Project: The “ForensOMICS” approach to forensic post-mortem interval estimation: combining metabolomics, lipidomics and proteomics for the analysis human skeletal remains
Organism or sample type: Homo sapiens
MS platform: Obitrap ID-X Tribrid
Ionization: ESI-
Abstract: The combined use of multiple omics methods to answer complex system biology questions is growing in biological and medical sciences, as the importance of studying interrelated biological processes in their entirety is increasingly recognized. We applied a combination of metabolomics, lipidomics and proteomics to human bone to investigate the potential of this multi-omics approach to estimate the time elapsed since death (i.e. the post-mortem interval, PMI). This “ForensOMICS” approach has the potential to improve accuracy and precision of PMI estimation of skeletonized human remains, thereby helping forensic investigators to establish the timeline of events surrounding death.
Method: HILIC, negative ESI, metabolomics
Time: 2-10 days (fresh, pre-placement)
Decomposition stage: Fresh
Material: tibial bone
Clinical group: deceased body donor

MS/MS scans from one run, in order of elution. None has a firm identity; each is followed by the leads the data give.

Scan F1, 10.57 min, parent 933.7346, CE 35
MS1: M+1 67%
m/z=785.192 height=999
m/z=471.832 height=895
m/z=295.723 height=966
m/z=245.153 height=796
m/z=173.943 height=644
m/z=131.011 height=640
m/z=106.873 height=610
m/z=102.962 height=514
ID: Ion formula probably C56H101O10-. A better scan would help confirm this. Much of the strong signal is not assigned to this ion.

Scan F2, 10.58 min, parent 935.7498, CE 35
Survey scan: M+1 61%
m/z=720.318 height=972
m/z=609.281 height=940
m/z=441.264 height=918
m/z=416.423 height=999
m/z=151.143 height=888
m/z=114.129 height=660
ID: Ion formula probably C56H103O10-. Another ion of the same compound would help confirm this. Much of the strong signal is not assigned to this ion.

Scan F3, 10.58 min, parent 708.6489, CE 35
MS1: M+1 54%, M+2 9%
m/z=662.648 height=999 ann=C43H84NO3- (loss of CH2O2)
m/z=495.916 height=59
m/z=406.404 height=83 ann=C27H52NO-
m/z=392.390 height=259 ann=C26H50NO-
m/z=366.377 height=50
m/z=238.975 height=56
m/z=166.890 height=55
ID: Ion C44H86NO5-, likely [M+CH3COO]- of C42H83NO3; structure open. A better scan would help confirm this. Confidence 0.70.
